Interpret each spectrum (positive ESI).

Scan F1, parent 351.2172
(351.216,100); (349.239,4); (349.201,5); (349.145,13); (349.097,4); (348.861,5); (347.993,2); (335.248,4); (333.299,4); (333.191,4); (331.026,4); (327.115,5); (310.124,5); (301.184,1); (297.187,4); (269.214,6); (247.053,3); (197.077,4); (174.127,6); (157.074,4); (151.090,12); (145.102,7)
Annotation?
Ion formula probably C20H31O5+. A better scan would help confirm this. RT = 4.5 min

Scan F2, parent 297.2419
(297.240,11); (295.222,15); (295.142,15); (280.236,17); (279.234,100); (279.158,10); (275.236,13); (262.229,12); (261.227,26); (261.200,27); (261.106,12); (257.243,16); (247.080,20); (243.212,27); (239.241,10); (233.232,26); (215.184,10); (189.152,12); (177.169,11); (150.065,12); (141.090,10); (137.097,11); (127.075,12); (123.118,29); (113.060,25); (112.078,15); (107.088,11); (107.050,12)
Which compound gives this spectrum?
The ion is C18H33O3+. RT = 4.9 min

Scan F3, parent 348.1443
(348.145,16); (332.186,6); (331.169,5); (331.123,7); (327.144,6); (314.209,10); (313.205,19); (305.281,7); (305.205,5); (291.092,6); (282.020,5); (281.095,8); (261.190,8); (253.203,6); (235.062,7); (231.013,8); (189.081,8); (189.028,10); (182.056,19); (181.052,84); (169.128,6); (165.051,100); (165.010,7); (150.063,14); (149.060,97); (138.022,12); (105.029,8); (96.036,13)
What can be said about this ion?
Ion formula probably C18H22NO6+. RT = 4.7 min.
Annotated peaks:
  149.060: C9H9O2+
  235.062: C12H11O5+
  348.145: C18H22NO6+ (precursor)

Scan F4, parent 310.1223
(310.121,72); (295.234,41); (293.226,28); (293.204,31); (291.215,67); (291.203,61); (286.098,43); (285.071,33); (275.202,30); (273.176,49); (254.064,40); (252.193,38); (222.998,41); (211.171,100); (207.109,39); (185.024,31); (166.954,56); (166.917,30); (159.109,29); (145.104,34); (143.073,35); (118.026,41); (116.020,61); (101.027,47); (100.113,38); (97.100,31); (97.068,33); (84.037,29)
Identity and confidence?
Ion formula probably C12H25NO4PS+. A better scan would help confirm this. Some main peaks are unassigned, so the spectrum may be mixed. RT = 4.5 min

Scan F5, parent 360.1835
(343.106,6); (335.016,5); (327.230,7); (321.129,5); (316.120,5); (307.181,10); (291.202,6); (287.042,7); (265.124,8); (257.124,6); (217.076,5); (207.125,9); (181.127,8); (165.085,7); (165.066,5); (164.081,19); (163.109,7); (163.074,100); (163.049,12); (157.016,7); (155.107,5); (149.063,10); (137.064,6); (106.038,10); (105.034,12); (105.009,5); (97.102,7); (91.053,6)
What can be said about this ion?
C20H26NO5+; most likely C20H25NO5 as [M+H]+. No structure assigned. A better scan would help confirm this. RT = 4.5 min.
Annotated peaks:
  91.053: C7H7+
  97.102: C7H13+
  105.034: C7H5O+
  155.107: C9H15O2+
  163.074: C10H11O2+
  207.125: C9H19O5+
  265.124: C18H17O2+ (loss of C2H9NO3)
  316.120: C17H18NO5+ (loss of C3H8)

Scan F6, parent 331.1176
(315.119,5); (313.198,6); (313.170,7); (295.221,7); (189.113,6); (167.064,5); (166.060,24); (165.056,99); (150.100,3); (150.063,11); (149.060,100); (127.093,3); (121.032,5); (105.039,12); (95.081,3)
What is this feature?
C18H19O6+; most likely C18H18O6 as [M+H]+. No structure assigned. Class: Benzene and substituted derivatives. A better scan would help confirm this. RT = 4.7 min.
Candidates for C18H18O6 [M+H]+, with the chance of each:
  0.07 O=C(OCCOCCOC(=O)c1ccc(O)cc1)c1ccccc1 (in silico)
  0.04 O=C(OCCOCCOC(=O)c1ccccc1O)c1ccccc1 (in silico)
  0.89 something else
Annotated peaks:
  149.060: C9H9O2+
  165.056: C9H9O3+

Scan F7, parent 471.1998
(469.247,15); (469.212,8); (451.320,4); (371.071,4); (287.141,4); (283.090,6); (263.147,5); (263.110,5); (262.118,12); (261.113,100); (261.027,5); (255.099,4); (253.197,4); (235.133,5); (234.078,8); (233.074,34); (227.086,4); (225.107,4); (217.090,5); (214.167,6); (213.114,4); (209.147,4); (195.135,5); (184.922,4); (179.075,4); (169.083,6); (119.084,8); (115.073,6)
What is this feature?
C24H32NaO8+; most likely C24H32O8 as [M+Na]+. No structure assigned. A better scan would help confirm this. RT = 4.5 min.
Annotated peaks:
  169.083: C7H14NaO3+
  195.135: C10H20NaO2+
  213.114: C11H17O4+
  263.110: C9H20NaO7+
  263.147: C12H23O6+
  371.071: C17H16NaO8+

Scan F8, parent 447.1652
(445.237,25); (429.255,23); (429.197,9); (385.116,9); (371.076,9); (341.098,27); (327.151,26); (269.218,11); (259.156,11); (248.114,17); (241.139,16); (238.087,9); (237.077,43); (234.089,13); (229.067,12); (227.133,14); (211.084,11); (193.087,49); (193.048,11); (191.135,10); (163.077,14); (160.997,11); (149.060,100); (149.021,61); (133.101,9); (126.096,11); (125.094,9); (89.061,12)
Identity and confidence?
C23H27O9+; most likely C23H26O9 as [M+H]+. No structure assigned. Class: Benzene and substituted derivatives. A better scan would help confirm this. RT = 4.6 min.
Candidates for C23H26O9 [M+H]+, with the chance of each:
  0.18 O=C(OCCOCCOC(=O)c1ccccc1C(=O)OCCOCCO)c1ccccc1 (in silico)
  0.82 something else
Annotated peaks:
  89.061: C4H9O2+
  133.101: C10H13+
  149.060: C9H9O2+
  193.048: C10H9O4+
  193.087: C11H13O3+
  229.067: C17H9O+
  237.077: C12H13O5+
  341.098: C19H17O6+

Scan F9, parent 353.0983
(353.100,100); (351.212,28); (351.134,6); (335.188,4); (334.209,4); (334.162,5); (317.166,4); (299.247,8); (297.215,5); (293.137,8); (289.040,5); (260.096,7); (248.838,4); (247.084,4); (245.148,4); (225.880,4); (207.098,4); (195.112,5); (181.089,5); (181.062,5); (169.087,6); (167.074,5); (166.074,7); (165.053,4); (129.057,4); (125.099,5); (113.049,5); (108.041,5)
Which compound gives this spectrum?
Ion formula probably C18H18NaO6+. Another ion of the same compound would help confirm this. RT = 4.6 min

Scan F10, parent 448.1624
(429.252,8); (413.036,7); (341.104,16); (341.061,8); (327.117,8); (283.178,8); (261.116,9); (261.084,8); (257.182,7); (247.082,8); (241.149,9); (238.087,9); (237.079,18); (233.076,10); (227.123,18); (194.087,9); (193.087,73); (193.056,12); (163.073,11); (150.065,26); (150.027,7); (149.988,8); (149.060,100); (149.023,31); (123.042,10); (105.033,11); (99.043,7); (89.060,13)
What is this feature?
Low-mass fragments fit 89.060 C4H9O2+. Formula: undetermined. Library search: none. RT = 4.6 min

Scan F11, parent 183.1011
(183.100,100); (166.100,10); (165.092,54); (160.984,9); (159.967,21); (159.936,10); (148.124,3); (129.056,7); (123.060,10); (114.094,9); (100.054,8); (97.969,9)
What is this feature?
C10H15O3+; most likely C10H14O3 as [M+H]+. No structure assigned. RT = 4.6 min.
Candidates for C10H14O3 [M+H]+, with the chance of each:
  0.13 spiro[1,3-dioxolane-2,5'-bicyclo[4.2.0]octane]-2'-one, O=C1CCC2(OCCO2)C2CCC12
  0.03 1-(3,4-dimethoxyphenyl)ethanol, COc1ccc(C(C)O)cc1OC
  0.84 something else
Annotated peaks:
  129.056: C6H9O3+ (loss of C4H6)
  165.092: C10H13O2+ (loss of H2O)
  183.100: C10H15O3+ (precursor)

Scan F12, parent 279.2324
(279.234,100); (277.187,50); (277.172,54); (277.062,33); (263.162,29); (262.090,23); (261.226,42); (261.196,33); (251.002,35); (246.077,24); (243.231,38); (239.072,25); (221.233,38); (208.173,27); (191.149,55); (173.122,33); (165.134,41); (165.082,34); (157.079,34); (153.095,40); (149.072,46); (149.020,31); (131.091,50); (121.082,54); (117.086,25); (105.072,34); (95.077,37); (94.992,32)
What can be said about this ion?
The ion is C18H31O2+. A better scan would help confirm this. Some main peaks are unassigned, so the spectrum may be mixed. RT = 4.9 min

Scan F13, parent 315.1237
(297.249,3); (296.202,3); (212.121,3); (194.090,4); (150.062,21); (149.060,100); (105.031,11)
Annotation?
[M+H]+ of C18H18O5, probably Diethylene glycol dibenzoate, O=C(OCCOCCOC(=O)c1ccccc1)c1ccccc1. RT = 4.8 min.
Candidates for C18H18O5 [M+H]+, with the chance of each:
  0.85 Diethylene glycol dibenzoate, O=C(OCCOCCOC(=O)c1ccccc1)c1ccccc1
  0.15 something else
Annotated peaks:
  149.060: C9H9O2+

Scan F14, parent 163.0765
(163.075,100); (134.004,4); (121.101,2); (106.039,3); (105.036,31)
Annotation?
Ion formula probably C10H11O2+. A better scan would help confirm this. RT = 4.5 min

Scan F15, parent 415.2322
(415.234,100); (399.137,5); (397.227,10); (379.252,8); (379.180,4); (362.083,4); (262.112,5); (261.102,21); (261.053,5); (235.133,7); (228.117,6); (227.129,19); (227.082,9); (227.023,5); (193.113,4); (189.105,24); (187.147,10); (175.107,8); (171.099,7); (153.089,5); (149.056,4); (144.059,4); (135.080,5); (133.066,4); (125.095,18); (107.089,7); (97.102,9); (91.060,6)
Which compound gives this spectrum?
The ion is C21H35O8+. Possibly formed in the source. RT = 4.3 min

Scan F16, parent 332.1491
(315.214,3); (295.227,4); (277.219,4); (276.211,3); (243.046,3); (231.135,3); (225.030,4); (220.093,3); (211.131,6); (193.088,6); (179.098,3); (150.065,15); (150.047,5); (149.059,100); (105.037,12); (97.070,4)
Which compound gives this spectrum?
The ion is C18H22NO5+. A better scan would help confirm this. RT = 4.4 min.
Candidates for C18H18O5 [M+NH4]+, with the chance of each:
  0.30 Diethylene glycol dibenzoate, O=C(OCCOCCOC(=O)c1ccccc1)c1ccccc1
  0.70 something else
Annotated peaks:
  149.059: C9H9O2+
  193.088: C11H13O3+
  211.131: C12H19O3+

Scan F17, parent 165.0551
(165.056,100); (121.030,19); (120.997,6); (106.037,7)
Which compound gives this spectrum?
The ion is C9H9O3+. A better scan would help confirm this. RT = 4.7 min.
Annotated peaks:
  121.030: C7H5O2+ (loss of C2H4O)
  165.056: C9H9O3+ (precursor)

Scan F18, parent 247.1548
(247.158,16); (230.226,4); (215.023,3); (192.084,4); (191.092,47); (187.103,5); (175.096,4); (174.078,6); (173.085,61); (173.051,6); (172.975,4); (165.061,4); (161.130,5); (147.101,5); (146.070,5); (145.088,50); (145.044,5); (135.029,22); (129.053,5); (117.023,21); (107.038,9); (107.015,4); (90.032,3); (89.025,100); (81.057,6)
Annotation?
The ion is C12H23O5+. A better scan would help confirm this. Some main peaks are unassigned, so the spectrum may be mixed. RT = 4.8 min

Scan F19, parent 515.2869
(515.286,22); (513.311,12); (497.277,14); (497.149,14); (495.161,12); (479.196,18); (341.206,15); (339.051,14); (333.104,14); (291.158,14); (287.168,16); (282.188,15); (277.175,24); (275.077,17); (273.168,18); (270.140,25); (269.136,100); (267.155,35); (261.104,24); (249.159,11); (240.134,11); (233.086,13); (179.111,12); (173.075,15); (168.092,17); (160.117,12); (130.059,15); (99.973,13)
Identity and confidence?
Ion formula probably C24H44NaO10+. Another ion of the same compound would help confirm this. RT = 4.9 min

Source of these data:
Species: Homo sapiens
Mass spectrometer: maXis
Run details: extract: 80% methanol; treatment: decomposition of donor body outdoors; method: reverse phase C18, positive ESI, maXis II; clinical group: deceased; material: skin swab
Title: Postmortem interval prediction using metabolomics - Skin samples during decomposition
